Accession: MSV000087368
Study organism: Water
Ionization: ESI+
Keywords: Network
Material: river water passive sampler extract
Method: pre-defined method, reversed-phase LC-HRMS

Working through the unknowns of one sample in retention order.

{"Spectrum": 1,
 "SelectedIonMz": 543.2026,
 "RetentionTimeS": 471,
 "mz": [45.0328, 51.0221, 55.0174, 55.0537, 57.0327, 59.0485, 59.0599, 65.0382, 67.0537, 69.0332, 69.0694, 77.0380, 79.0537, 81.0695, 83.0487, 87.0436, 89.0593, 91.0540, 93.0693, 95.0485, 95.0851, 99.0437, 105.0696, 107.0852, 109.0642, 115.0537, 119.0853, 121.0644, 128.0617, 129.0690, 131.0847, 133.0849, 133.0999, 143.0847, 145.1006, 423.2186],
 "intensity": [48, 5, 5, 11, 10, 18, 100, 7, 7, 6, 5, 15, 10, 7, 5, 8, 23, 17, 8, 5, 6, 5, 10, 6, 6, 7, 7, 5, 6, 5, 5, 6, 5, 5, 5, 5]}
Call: Small ions: 119.0853 C9H11+, 107.0852 C8H11+, 105.0696 C8H9+, 91.0540 C7H7+, 89.0593 C4H9O2+, 81.0695 C6H9+, 69.0332 C4H5O+, 65.0382 C5H5+, 55.0174 C3H3O+. Commonly read as 91.0540 (benzyl or tropylium), 89.0593 (polyethylene glycol unit), though other structures fit.

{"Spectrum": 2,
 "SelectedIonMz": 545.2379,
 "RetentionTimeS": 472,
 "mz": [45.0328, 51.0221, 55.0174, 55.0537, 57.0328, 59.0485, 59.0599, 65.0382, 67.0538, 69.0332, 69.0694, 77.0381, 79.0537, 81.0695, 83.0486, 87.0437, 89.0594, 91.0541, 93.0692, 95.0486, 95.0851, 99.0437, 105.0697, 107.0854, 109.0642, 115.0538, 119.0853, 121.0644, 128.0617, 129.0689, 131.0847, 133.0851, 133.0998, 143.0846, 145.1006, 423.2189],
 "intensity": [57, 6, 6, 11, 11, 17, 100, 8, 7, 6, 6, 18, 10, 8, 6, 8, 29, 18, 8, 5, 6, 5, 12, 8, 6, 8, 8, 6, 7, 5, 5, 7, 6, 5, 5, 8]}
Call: C29H37O10+; most likely C29H36O10 as [M+H]+. No structure assigned.
Fragment ions: m/z 45.0328 C2H5O+ | m/z 51.0221 C4H3+ | m/z 55.0174 C3H3O+ | m/z 55.0537 C4H7+ | m/z 57.0328 C3H5O+ | m/z 59.0485 C3H7O+ | m/z 65.0382 C5H5+ | m/z 67.0538 C5H7+ | m/z 69.0332 C4H5O+ | m/z 69.0694 C5H9+ | m/z 77.0381 C6H5+ | m/z 79.0537 C6H7+ | m/z 81.0695 C6H9+ | m/z 83.0486 C5H7O+ | m/z 87.0437 C4H7O2+ | m/z 89.0594 C4H9O2+ | m/z 91.0541 C7H7+ | m/z 93.0692 C7H9+ | m/z 95.0486 C6H7O+ | m/z 95.0851 C7H11+ | m/z 99.0437 C5H7O2+ | m/z 105.0697 C8H9+ | m/z 107.0854 C8H11+ | m/z 109.0642 C7H9O+ | m/z 115.0538 C9H7+ | m/z 119.0853 C9H11+ | m/z 131.0847 C10H11+ | m/z 145.1006 C11H13+

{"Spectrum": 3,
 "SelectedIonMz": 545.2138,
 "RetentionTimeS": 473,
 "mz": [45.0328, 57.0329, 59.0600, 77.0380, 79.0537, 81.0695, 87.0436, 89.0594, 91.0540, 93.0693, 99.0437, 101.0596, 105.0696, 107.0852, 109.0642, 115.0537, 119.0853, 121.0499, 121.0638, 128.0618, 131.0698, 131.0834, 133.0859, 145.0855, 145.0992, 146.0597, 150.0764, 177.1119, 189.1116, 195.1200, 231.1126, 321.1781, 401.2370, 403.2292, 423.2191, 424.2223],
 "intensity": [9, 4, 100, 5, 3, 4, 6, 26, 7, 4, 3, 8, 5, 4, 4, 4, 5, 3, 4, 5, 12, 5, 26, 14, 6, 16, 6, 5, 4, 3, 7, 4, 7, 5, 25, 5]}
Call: Candidate ion formulas, none certain: C28H29N6O6+ (71% of fragment height). Small ions: 150.0764 C5H12NO4+, 146.0597 C9H8NO+, 105.0696 C8H9+, 101.0596 C5H9O2+, 91.0540 C7H7+, 89.0594 C4H9O2+, 87.0436 C4H7O2+, 59.0600 C2H7N2+. Commonly read as 89.0594 (polyethylene glycol unit), though other structures fit.

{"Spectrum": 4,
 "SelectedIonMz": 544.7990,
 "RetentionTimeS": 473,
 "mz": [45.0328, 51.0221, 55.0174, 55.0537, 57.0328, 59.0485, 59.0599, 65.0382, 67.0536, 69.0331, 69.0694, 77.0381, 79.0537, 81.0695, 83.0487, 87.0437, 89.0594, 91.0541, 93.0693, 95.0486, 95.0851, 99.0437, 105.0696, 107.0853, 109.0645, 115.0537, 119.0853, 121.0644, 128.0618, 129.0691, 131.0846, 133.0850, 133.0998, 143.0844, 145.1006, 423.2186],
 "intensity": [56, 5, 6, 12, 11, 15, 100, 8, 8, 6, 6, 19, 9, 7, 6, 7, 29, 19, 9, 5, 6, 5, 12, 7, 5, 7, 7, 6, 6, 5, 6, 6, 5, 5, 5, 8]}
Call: Small ions: 119.0853 C9H11+, 109.0645 C7H9O+, 107.0853 C8H11+, 105.0696 C8H9+, 91.0541 C7H7+, 89.0594 C4H9O2+, 87.0437 C4H7O2+, 81.0695 C6H9+, 69.0331 C4H5O+, 65.0382 C5H5+, 55.0174 C3H3O+. Commonly read as 91.0541 (benzyl or tropylium), 89.0594 (polyethylene glycol unit), though other structures fit.

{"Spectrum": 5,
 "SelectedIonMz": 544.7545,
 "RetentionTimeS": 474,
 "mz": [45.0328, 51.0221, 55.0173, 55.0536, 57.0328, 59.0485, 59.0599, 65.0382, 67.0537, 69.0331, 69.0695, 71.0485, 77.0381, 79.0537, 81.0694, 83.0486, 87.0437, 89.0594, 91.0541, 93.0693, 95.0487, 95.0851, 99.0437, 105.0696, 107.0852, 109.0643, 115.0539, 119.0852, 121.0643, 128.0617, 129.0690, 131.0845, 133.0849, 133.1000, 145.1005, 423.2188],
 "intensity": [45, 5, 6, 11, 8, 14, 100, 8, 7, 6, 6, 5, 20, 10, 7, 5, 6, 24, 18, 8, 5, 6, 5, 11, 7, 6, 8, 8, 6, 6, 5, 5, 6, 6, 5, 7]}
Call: Small ions: 119.0852 C9H11+, 115.0539 C9H7+, 107.0852 C8H11+, 105.0696 C8H9+, 99.0437 C5H7O2+, 91.0541 C7H7+, 89.0594 C4H9O2+, 87.0437 C4H7O2+, 69.0695 C5H9+, 69.0331 C4H5O+, 65.0382 C5H5+. Commonly read as 91.0541 (benzyl or tropylium), 89.0594 (polyethylene glycol unit), though other structures fit.

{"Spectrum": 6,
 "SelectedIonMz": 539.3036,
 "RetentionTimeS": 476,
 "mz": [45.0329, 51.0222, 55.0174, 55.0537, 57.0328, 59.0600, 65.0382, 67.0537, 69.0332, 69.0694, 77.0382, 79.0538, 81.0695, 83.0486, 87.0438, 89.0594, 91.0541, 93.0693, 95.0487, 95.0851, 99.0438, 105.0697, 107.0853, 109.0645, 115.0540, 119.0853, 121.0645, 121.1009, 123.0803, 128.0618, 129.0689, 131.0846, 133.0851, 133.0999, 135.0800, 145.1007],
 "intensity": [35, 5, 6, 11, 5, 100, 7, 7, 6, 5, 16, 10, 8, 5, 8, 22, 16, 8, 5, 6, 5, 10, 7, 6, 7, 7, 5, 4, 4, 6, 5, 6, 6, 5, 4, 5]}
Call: Small ions: 119.0853 C9H11+, 115.0540 C9H7+, 109.0645 C7H9O+, 107.0853 C8H11+, 105.0697 C8H9+, 99.0438 C5H7O2+, 91.0541 C7H7+, 89.0594 C4H9O2+, 87.0438 C4H7O2+, 81.0695 C6H9+, 77.0382 C6H5+, 69.0332 C4H5O+, 65.0382 C5H5+, 59.0600 C2H7N2+, 55.0174 C3H3O+. Commonly read as 91.0541 (benzyl or tropylium), 89.0594 (polyethylene glycol unit), though other structures fit.

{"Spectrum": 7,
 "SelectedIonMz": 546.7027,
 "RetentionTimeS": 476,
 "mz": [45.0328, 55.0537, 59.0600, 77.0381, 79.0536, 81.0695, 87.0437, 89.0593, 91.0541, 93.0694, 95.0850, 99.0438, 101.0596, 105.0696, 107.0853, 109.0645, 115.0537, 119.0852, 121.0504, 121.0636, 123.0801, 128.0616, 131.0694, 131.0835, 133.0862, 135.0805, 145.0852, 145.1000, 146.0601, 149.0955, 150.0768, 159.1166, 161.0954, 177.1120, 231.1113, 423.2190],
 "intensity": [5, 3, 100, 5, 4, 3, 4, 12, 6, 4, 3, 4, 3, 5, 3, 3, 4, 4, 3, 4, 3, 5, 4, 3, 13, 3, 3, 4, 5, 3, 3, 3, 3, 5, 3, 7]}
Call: Small ions: 105.0696 C8H9+, 91.0541 C7H7+, 89.0593 C4H9O2+, 59.0600 C2H7N2+.

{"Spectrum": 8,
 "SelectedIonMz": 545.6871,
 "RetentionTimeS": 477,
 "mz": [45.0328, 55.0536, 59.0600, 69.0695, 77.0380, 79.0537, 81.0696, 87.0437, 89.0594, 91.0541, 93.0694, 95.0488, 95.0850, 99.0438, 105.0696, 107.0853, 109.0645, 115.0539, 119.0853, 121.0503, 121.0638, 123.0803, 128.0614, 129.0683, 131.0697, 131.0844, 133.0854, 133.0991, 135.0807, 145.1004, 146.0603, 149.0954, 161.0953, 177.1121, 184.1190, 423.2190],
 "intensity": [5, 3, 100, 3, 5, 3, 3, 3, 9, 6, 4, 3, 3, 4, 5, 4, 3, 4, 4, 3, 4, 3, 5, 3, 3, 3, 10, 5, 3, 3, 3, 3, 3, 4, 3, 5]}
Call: Small ions: 105.0696 C8H9+, 91.0541 C7H7+, 89.0594 C4H9O2+, 59.0600 C2H7N2+.

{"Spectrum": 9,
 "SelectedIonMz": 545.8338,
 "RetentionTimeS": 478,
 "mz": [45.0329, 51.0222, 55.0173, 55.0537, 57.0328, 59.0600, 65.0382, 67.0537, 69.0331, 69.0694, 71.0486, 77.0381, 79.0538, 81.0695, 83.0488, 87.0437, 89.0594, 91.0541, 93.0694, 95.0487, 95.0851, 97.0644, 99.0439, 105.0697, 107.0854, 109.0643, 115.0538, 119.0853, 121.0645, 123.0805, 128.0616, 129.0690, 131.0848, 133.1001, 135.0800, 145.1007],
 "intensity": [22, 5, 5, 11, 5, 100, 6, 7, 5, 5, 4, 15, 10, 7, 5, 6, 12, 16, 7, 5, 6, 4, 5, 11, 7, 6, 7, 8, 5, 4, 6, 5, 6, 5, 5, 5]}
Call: Small ions: 119.0853 C9H11+, 115.0538 C9H7+, 107.0854 C8H11+, 105.0697 C8H9+, 91.0541 C7H7+, 89.0594 C4H9O2+, 87.0437 C4H7O2+, 83.0488 C5H7O+, 81.0695 C6H9+, 69.0331 C4H5O+, 65.0382 C5H5+, 59.0600 C2H7N2+. Commonly read as 91.0541 (benzyl or tropylium), though other structures fit.

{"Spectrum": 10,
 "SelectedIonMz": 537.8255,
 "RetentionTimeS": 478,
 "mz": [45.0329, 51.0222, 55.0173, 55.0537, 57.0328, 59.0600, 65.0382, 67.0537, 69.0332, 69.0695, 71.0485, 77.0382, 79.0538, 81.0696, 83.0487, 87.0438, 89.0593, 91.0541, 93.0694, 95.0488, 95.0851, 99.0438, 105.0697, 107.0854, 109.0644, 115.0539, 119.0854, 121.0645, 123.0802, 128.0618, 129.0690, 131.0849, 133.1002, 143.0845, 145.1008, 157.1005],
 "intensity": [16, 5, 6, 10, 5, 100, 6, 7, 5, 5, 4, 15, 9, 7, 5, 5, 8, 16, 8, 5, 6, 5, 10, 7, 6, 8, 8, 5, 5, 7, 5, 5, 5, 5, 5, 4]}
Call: Small ions: 119.0854 C9H11+, 115.0539 C9H7+, 107.0854 C8H11+, 105.0697 C8H9+, 91.0541 C7H7+, 81.0696 C6H9+, 77.0382 C6H5+, 69.0695 C5H9+, 69.0332 C4H5O+, 65.0382 C5H5+, 59.0600 C2H7N2+. Commonly read as 91.0541 (benzyl or tropylium), though other structures fit.

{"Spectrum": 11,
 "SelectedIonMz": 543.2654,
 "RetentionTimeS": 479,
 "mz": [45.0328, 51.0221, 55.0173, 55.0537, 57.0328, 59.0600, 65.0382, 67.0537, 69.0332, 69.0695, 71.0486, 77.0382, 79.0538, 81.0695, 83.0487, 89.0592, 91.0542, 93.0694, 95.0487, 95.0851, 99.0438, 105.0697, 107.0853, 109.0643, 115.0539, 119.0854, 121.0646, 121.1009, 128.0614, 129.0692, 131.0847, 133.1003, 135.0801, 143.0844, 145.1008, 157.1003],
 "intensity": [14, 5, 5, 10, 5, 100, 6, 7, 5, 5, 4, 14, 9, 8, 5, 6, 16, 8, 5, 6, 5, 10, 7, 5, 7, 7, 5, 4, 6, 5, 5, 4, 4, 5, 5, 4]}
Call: Small ions: 119.0854 C9H11+, 115.0539 C9H7+, 107.0853 C8H11+, 105.0697 C8H9+, 91.0542 C7H7+, 81.0695 C6H9+, 69.0695 C5H9+, 69.0332 C4H5O+, 65.0382 C5H5+, 59.0600 C2H7N2+. Commonly read as 91.0542 (benzyl or tropylium), though other structures fit.

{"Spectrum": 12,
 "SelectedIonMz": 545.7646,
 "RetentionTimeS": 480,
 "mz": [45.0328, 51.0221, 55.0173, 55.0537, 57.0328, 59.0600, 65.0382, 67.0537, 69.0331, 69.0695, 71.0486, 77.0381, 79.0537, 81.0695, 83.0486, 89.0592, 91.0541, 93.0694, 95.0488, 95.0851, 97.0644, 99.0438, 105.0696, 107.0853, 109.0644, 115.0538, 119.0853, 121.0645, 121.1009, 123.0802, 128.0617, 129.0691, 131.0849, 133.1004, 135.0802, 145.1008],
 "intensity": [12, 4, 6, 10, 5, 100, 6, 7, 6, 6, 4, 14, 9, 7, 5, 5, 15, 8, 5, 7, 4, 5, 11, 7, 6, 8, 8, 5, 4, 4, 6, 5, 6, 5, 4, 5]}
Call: Small ions: 119.0853 C9H11+, 115.0538 C9H7+, 107.0853 C8H11+, 105.0696 C8H9+, 91.0541 C7H7+, 81.0695 C6H9+, 69.0695 C5H9+, 69.0331 C4H5O+, 65.0382 C5H5+, 59.0600 C2H7N2+.

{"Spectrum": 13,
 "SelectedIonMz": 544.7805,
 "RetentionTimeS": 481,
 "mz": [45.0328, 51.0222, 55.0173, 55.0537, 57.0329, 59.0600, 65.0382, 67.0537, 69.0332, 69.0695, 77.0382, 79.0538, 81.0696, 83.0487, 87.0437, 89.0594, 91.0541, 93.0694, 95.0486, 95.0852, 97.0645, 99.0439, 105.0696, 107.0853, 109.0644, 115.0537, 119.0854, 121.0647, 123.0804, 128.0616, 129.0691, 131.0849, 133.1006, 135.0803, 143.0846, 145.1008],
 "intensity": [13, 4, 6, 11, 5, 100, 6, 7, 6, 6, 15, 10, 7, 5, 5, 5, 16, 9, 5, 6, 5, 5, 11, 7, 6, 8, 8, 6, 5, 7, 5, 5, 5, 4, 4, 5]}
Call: Small ions: 119.0854 C9H11+, 109.0644 C7H9O+, 107.0853 C8H11+, 105.0696 C8H9+, 95.0852 C7H11+, 91.0541 C7H7+, 81.0696 C6H9+, 77.0382 C6H5+, 69.0695 C5H9+, 69.0332 C4H5O+, 65.0382 C5H5+, 59.0600 C2H7N2+. Commonly read as 91.0541 (benzyl or tropylium), though other structures fit.

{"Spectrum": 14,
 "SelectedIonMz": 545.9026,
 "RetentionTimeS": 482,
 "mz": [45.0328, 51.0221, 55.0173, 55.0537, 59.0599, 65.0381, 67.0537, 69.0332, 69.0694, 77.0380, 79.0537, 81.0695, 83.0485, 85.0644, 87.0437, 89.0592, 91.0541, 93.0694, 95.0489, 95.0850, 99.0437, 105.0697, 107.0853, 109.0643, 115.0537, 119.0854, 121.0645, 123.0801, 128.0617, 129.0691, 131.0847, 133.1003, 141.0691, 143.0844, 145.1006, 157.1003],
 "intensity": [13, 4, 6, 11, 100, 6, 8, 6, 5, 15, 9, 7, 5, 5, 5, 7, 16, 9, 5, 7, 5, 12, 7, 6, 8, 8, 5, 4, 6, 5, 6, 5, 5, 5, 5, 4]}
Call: Small ions: 119.0854 C9H11+, 107.0853 C8H11+, 105.0697 C8H9+, 99.0437 C5H7O2+, 95.0489 C6H7O+, 91.0541 C7H7+, 87.0437 C4H7O2+, 81.0695 C6H9+, 69.0332 C4H5O+, 59.0599 C2H7N2+. Commonly read as 91.0541 (benzyl or tropylium), though other structures fit.

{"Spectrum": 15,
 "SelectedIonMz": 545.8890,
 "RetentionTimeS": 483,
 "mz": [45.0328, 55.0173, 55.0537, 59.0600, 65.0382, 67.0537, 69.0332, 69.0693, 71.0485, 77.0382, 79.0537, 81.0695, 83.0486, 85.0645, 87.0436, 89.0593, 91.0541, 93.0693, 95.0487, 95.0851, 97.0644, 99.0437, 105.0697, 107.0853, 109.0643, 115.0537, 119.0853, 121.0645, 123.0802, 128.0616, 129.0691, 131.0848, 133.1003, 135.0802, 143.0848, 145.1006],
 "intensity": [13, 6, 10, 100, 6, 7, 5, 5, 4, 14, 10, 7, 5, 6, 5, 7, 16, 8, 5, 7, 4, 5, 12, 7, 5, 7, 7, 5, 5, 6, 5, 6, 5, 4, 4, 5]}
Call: Small ions: 119.0853 C9H11+, 107.0853 C8H11+, 105.0697 C8H9+, 99.0437 C5H7O2+, 91.0541 C7H7+, 85.0645 C5H9O+, 81.0695 C6H9+, 77.0382 C6H5+, 69.0332 C4H5O+, 65.0382 C5H5+, 59.0600 C2H7N2+. Commonly read as 91.0541 (benzyl or tropylium), though other structures fit.
